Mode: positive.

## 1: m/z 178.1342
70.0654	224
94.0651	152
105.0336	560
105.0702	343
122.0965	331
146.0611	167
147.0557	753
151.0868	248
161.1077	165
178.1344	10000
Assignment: Ion formula probably C10H16N3+. This ion alone may not settle the call. Elutes at 76 s.

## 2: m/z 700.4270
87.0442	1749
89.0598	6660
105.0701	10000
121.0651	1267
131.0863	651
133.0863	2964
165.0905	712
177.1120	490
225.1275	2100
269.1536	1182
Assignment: Ion C36H62NO12+, likely [M+NH4]+ of C36H58O12; structure open. (p = 0.81). Elutes at 305 s.
Possible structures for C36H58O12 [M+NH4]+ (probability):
  CC(c1ccccc1)c1ccc(OCCOCCOCCOCCOCCOCCOCCOCCOCCOCCOCCO)cc1 (in silico) 0.09
  OCCOCCOCCOCCOCCOCCOCCOCCOCCOCCOCCOc1ccc(CCc2ccccc2)cc1 (in silico) 0.04
  not listed 0.87
Peaks:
  87.0442: C4H7O2+
  89.0598: C4H9O2+
  105.0701: C8H9+
  121.0651: C8H9O+
  131.0863: C10H11+
  133.0863: C6H13O3+
  165.0905: C10H13O2+
  177.1120: C8H17O4+
  225.1275: C16H17O+
  269.1536: C18H21O2+

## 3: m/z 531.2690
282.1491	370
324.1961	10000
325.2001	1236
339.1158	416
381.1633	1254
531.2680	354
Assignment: Candidate ion formulas, none certain: C26H40N2NaO8+ 0.13. Elutes at 388 s.

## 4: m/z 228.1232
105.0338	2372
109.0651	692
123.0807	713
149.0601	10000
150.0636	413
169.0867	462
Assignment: Likely 2-(2-Hydroxyethoxy)ethyl benzoate, O=C(OCCOCCO)c1ccccc1 (C11H14O4, [M+NH4]+). Class: Benzene and substituted derivatives. (p = 0.80). Elutes at 195 s.
Possible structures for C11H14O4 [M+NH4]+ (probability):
  2-(2-Hydroxyethoxy)ethyl benzoate, O=C(OCCOCCO)c1ccccc1 0.80
  not listed 0.20
Peaks:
  105.0338: C7H5O+ benzoyl
  109.0651: C7H9O+
  149.0601: C9H9O2+
  169.0867: C9H13O3+

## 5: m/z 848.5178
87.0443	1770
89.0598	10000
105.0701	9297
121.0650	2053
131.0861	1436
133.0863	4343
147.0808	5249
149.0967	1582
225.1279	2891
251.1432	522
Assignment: Ion C46H74NO13+, likely [M+NH4]+ of C46H70O13; structure open. (p = 0.71). Elutes at 360 s.
Possible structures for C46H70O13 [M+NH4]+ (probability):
  CC(OCCOCCOCCOCCOCCOCCOCCOCCOCCOCCOCCOCCOc1ccc(C(C)c2ccccc2)cc1)c1ccccc1 (in silico) 0.11
  not listed 0.89
Peaks:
  87.0443: C4H7O2+
  105.0701: C8H9+
  121.0650: C8H9O+
  131.0861: C10H11+
  147.0808: C10H11O+
  149.0967: C10H13O+
  225.1279: C16H17O+
  251.1432: C18H19O+

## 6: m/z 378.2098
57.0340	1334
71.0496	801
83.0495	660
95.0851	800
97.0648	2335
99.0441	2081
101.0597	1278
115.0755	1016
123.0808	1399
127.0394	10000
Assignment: Candidate ion formulas, none certain: C21H32NO3S+ 0.66. The first would be C21H31NO3S as [M+H]+. Assuming C21H32NO3S+: main product ions: 127.0394 C6H7O3+, 115.0755 C6H11O2+, 101.0597 C5H9O2+, 99.0441 C5H7O2+, 97.0648 C6H9O+, 95.0851 C7H11+, 83.0495 C5H7O+, 71.0496 C4H7O+, 57.0340 C3H5O+. Elutes at 304 s.

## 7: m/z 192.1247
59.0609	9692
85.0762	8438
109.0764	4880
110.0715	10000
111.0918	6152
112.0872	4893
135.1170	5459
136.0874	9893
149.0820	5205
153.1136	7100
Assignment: The ion is C9H14N5+. A better scan would help confirm this. (p = 0.97). Elutes at 642 s.
Peaks:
  59.0609: C2H7N2+
  85.0762: C4H9N2+
  109.0764: C6H9N2+
  110.0715: C5H8N3+
  111.0918: C6H11N2+
  112.0872: C5H10N3+
  136.0874: C7H10N3+
  149.0820: C7H9N4+
  153.1136: C7H13N4+

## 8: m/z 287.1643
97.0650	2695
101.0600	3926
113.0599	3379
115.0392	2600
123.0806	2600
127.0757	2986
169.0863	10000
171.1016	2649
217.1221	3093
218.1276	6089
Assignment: Ion formula probably C18H23O3+. (p = 0.78). Elutes at 319 s.
Peaks:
  97.0650: C6H9O+
  101.0600: C5H9O2+
  113.0599: C6H9O2+
  115.0392: C5H7O3+
  127.0757: C7H11O2+
  169.0863: C9H13O3+
  171.1016: C9H15O3+
  217.1221: C14H17O2+

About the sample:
Organism or sample type: Homo sapiens
MS platform: Q Exactive
Preparation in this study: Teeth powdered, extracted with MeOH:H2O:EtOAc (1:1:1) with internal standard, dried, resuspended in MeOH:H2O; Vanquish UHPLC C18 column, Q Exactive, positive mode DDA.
Material: tooth crown (enamel and dentin)
Method: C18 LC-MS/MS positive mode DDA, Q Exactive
Treatment: peroxymonosulfate bleaching
Dataset: phase 3 300 human teeth samples
